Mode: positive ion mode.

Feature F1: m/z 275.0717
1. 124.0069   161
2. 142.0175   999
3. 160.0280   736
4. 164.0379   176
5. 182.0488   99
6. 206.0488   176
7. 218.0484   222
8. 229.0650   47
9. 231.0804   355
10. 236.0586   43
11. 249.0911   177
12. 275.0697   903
Probably not a sample metabolite as such: calcium adduct ion, CaC15H13N3+. Confidence 0.51. RT 1.2 min.

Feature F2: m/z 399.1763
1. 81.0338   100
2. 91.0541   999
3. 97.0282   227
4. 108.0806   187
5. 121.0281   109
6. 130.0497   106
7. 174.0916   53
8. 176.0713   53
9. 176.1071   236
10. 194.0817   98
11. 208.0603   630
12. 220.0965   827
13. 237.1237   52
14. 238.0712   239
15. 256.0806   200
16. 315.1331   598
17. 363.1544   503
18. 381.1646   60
Likely metal adduct ion. Confidence 0.61. RT 1.2 min.

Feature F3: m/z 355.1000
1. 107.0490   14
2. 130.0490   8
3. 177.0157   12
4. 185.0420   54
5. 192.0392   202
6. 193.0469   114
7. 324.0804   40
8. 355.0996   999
[M+Na]+ of C14H20O9; a weak lead is Leonuriside A, COc1cc(O)cc(OC)c1OC1OC(CO)C(O)C(O)C1O or something close to it. Confidence 0.52. RT 0.6 min.
Possible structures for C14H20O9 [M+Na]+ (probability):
  Leonuriside A, COc1cc(O)cc(OC)c1OC1OC(CO)C(O)C(O)C1O: 0.32
  Koaburaside, COc1cc(OC2OC(CO)C(O)C(O)C2O)cc(OC)c1O: 0.16
  none of these: 0.52
Annotated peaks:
  107.0490 C7H7O+
  177.0157 C7H6NaO4+
  185.0420 C6H10NaO5+
  192.0392 C8H9NaO4+•
  193.0469 C8H10NaO4+
  324.0804 C13H17NaO8+•
  355.0996 precursor

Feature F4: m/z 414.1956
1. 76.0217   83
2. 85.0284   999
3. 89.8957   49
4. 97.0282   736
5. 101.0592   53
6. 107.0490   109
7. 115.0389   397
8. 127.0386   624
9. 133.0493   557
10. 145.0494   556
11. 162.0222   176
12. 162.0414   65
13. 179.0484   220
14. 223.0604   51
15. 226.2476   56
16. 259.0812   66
Likely formula C16H28O11 ([M+NH4]+, ion C16H32NO11+). Confidence 0.86. RT 1.7 min.
Annotated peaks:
  85.0284 C4H5O2+
  97.0282 C5H5O2+
  101.0592 C5H9O2+
  107.0490 C7H7O+
  115.0389 C5H7O3+
  127.0386 C6H7O3+
  133.0493 C5H9O4+
  145.0494 C6H9O4+
  179.0484 C13H7O+
  223.0604 C11H11O5+

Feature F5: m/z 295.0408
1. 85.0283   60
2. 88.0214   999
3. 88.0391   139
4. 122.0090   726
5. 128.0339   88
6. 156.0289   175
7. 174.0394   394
Best ion formula, uncertain: C9H15N2O5S2+. This ion alone may not settle the call. Confidence 0.69. RT 1.9 min.
Annotated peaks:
  85.0283 C4H5O2+
  88.0214 C3H6NS+
  88.0391 C3H6NO2+
  128.0339 C5H6NO3+
  156.0289 C6H6NO4+

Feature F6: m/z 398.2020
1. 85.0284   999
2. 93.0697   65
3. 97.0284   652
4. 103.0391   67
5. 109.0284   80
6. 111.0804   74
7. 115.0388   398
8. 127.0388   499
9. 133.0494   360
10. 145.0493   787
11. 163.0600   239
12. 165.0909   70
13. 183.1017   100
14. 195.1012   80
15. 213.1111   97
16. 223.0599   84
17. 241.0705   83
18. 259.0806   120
[M+NH4]+ of C16H28O10; a weak lead is C=C(C)CCOC1OC(COC2OCC(O)C(O)C2O)C(O)C(O)C1O or something close to it. Class: Fatty Acyls. Confidence 0.52. RT 1.7 min.
Possible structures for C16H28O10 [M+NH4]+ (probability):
  C=C(C)CCOC1OC(COC2OCC(O)C(O)C2O)C(O)C(O)C1O: 0.08
  C=C(C)CCOC1OC(COC2OC(CO)C(O)C2O)C(O)C(O)C1O: 0.05
  CCC=CCOC1OC(COC2OCC(O)C(O)C2O)C(O)C(O)C1O: 0.05
  none of these: 0.82
Annotated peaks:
  85.0284 C4H5O2+
  93.0697 C7H9+
  97.0284 C5H5O2+
  103.0391 C4H7O3+
  109.0284 C6H5O2+
  111.0804 C7H11O+
  115.0388 C5H7O3+
  127.0388 C6H7O3+
  133.0494 C5H9O4+
  145.0493 C6H9O4+
  163.0600 C6H11O5+
  165.0909 C10H13O2+
  183.1017 C10H15O3+
  195.1012 C11H15O3+
  213.1111 C11H17O4+

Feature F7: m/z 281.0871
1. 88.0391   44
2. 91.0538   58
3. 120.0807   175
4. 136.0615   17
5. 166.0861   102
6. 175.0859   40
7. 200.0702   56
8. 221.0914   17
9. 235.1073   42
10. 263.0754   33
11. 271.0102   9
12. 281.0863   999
Losses from the precursor: H2O to 263.0754. Low-mass fragments fit 136.0615 C5H6N5+, 88.0391 C3H6NO2+. Formula candidates: C11H13N4O5+ 0.13. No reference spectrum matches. RT 1.1 min.

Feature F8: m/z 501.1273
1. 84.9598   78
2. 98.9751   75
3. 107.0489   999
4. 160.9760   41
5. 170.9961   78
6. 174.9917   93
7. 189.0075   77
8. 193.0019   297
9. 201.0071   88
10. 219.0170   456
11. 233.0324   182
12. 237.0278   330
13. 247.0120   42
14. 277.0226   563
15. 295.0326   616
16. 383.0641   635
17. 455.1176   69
Likely metal adduct ion. Confidence 0.53. RT 1.9 min.

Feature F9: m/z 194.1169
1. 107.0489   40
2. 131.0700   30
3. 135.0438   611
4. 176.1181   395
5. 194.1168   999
Best ion formula, uncertain: C11H16NO2+. Confidence 0.61. RT 1.3 min.
Annotated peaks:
  107.0489 C7H7O+ loss of C4H9NO
  135.0438 C8H7O2+ loss of C3H9N
  194.1168 precursor

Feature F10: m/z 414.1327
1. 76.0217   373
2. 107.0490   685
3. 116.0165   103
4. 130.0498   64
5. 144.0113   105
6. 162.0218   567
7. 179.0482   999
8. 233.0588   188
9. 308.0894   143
[M+H]+ of C17H23N3O7S; a weak lead is S-(4-Hydroxybenzyl)glutathione, NC(CCC(=O)NC(CSCc1ccc(O)cc1)C(=O)NCC(=O)O)C(=O)O or something close to it. Confidence 0.65. RT 1.6 min.
Possible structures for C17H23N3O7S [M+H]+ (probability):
  S-(4-Hydroxybenzyl)glutathione, NC(CCC(=O)NC(CSCc1ccc(O)cc1)C(=O)NCC(=O)O)C(=O)O: 0.17
  NC(CCC(=O)NC(CSCc1ccccc1O)C(=O)NCC(=O)O)C(=O)O: 0.03
  none of these: 0.80
Annotated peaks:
  76.0217 C2H6NS+
  107.0490 C7H7O+
  116.0165 C4H6NOS+
  130.0498 C5H8NO3+
  144.0113 C5H6NO2S+
  162.0218 C5H8NO3S+
  308.0894 C10H18N3O6S+

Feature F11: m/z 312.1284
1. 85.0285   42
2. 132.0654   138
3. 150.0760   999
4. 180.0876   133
Losses from the precursor: C6H10O5 to 150.0760, C6H12O6 to 132.0654. Formula candidates: C11H22NO9+ 0.85. Assuming C11H22NO9+: assigned ions: 150.0760 C5H12NO4+, 85.0285 C4H5O2+. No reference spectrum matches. RT 0.6 min.

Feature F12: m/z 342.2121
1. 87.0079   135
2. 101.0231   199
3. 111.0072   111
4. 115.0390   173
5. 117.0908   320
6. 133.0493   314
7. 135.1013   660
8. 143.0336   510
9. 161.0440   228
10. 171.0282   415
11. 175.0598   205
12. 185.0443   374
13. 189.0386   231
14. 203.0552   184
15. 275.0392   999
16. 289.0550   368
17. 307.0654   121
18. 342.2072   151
Low-mass fragments fit 135.1013 C6H15O3+, 117.0908 C6H13O2+, 115.0390 C5H7O3+, 111.0072 C5H3O3+, 101.0231 C4H5O3+, 87.0079 C3H3O3+. No confident formula. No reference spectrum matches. RT 0.6 min.

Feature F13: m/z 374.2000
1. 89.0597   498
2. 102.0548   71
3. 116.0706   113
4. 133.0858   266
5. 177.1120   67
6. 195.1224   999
[M+NH4]+ of C14H28O10; a weak lead is OCCOCCOCCOCCOC1OC(CO)C(O)C(O)C1O or something close to it. Confidence 0.69. RT 0.6 min.
Possible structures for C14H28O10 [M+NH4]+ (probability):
  OCCOCCOCCOCCOC1OC(CO)C(O)C(O)C1O: 0.69
  none of these: 0.31
Annotated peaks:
  89.0597 C4H9O2+
  133.0858 C6H13O3+
  177.1120 C8H17O4+
  195.1224 C8H19O5+

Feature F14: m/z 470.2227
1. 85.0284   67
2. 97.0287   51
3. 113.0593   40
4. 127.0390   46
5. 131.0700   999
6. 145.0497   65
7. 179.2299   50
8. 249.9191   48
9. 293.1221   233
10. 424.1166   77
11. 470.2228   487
Likely formula C19H32O12 ([M+NH4]+, ion C19H36NO12+). Confidence 0.72. RT 0.6 min.
Annotated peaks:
  85.0284 C4H5O2+
  97.0287 C5H5O2+
  113.0593 C6H9O2+
  127.0390 C6H7O3+
  131.0700 C6H11O3+
  145.0497 C6H9O4+
  293.1221 C12H21O8+
  470.2228 precursor

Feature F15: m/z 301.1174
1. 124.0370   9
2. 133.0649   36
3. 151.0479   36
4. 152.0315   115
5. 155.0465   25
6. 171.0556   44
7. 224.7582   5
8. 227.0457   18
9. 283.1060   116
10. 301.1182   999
Losses from the precursor: H2O to 283.1060. No confident formula. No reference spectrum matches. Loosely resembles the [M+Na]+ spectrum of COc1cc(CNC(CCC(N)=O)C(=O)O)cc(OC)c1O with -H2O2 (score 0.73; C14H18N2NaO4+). RT 1.4 min.

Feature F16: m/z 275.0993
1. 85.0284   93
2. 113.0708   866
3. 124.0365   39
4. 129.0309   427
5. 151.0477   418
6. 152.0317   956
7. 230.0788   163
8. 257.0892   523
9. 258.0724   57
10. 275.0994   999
Best ion formula, uncertain: C12H16N2NaO4+. Confidence 0.54. RT 0.5 min.
Possible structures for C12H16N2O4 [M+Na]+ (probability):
  NC(CCC(=O)NCc1ccccc1O)C(=O)O: 0.21
  NC(CCC(=O)NCc1ccc(O)cc1)C(=O)O: 0.10
  none of these: 0.69
Annotated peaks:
  85.0284 C4H5O2+
  113.0708 C5H9N2O+
  124.0365 C4H7NNaO2+
  129.0309 C7H6NaO+
  151.0477 C5H8N2NaO2+
  152.0317 C5H7NNaO3+
  230.0788 C11H13NNaO3+ loss of CH3NO
  257.0892 C12H14N2NaO3+ loss of H2O
  258.0724 C12H13NNaO4+ loss of NH3
  275.0994 precursor

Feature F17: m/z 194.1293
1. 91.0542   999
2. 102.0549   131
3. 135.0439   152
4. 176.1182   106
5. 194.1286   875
Ion formula C10H16N3O+; adduct and structure open. A better scan would help confirm this. Confidence 0.94. RT 0.6 min.
Annotated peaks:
  91.0542 C7H7+
  176.1182 C10H14N3+ loss of H2O
  194.1286 precursor

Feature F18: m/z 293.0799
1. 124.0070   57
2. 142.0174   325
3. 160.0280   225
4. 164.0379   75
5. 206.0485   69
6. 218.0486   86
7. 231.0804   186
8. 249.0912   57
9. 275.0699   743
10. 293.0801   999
Probably not a sample metabolite as such: calcium adduct ion, CaC12H17N2O4+. Confidence 0.71. RT 1.2 min.

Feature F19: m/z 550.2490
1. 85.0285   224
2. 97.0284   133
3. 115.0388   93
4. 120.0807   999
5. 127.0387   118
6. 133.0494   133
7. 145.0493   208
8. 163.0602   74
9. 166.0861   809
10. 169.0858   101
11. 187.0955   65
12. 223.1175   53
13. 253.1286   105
Formula candidates: C24H40NO13+ 0.90. Top candidate: [M+NH4]+ of C24H36O13. Assuming C24H40NO13+: peaks explained: 253.1286 C10H21O7+, 223.1175 C9H19O6+, 187.0955 C9H15O4+, 169.0858 C9H13O3+, 166.0861 C9H12NO2+, 163.0602 C6H11O5+, 145.0493 C6H9O4+, 133.0494 C5H9O4+, 127.0387 C6H7O3+, 115.0388 C5H7O3+, 97.0284 C5H5O2+, 85.0285 C4H5O2+. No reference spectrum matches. RT 0.5 min.

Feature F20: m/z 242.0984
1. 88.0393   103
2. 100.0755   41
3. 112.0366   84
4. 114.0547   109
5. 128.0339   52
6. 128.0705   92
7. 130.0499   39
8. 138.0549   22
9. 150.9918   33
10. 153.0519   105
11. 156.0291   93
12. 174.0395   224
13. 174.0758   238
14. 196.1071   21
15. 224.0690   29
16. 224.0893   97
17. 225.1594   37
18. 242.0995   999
[M+Na]+ of C9H17NO5, probably pantothenic acid, CC(C)(CO)C(O)C(=O)NCCC(=O)O. Confidence 0.71. RT 0.6 min.
Possible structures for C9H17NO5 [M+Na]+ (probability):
  pantothenic acid, CC(C)(CO)C(O)C(=O)NCCC(=O)O: 0.71
  none of these: 0.29
Annotated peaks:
  88.0393 C3H6NO2+
  100.0755 C5H10NO+
  112.0366 C3H7NNaO2+
  114.0547 C5H8NO2+
  128.0339 C5H6NO3+
  128.0705 C6H10NO2+
  130.0499 C5H8NO3+
  138.0549 C7H8NO2+
  153.0519 C6H10NaO3+ loss of C3H7NO2
  174.0758 C7H12NO4+ loss of C2H5NaO
  224.0893 C9H15NNaO4+ loss of H2O
  242.0995 precursor

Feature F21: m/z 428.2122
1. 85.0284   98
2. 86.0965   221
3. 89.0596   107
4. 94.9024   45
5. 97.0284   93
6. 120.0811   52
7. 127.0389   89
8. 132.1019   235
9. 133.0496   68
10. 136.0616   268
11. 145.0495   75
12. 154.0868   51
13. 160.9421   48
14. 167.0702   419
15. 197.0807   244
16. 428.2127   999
Low-mass fragments fit 145.0495 C6H9O4+, 136.0616 C5H6N5+, 132.1019 C6H14NO2+, 127.0389 C6H7O3+, 120.0811 C8H10N+, 97.0284 C5H5O2+, 89.0596 C4H9O2+, 86.0965 C5H12N+, 85.0284 C4H5O2+. Possible markers: 136.0616 (protonated adenine), 89.0596 (polyethylene glycol unit), 86.0965 (leucine or isoleucine immonium). No confident formula. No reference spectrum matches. RT 0.6 min.

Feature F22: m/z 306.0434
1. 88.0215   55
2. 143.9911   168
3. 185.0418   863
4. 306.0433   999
[M+Na]+ of C9H17NO5S2, probably CN(C)C(=S)SC1OC(CO)C(O)C(O)C1O. Confidence 0.75. RT 0.7 min.
Possible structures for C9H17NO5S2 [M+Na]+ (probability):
  CN(C)C(=S)SC1OC(CO)C(O)C(O)C1O: 0.75
  none of these: 0.25
Annotated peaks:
  88.0215 C3H6NS+
  143.9911 C3H7NNaS2+
  306.0433 precursor

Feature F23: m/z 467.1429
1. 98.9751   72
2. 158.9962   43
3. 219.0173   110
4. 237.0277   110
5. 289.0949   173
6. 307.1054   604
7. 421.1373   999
Likely metal adduct ion. Confidence 0.72. RT 2.0 min.

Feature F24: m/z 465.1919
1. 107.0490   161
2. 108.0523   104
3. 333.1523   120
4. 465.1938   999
Best ion formula, uncertain: C18H34NaO12+. This ion alone may not settle the call. Confidence 0.70. RT 1.6 min.
Annotated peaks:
  107.0490 C7H7O+
  333.1523 C13H26NaO8+
  465.1938 precursor

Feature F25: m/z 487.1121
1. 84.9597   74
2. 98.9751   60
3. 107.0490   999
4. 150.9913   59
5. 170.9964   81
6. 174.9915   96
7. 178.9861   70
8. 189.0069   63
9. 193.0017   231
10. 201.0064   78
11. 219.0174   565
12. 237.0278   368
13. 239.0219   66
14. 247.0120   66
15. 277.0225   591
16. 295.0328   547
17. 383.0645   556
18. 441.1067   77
Low-mass fragments fit 107.0490 C7H7O+. Formula candidates: C18H23N4O10S+ 0.35. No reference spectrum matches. RT 1.6 min.

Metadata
Sample origin: Cucumis melo
Mass spectrometer: Q Exactive
Preparation in this study: Melon root extracts analysed by LC-MS/MS on a Q Exactive; root sections start, middle and end sampled 5 days after bacterization.
Treatment: Bacillus velezensis FZB42
Genotype: pps mutant
Material: root, start section
Time: 5 days
Dataset: bacterized roots
MassIVE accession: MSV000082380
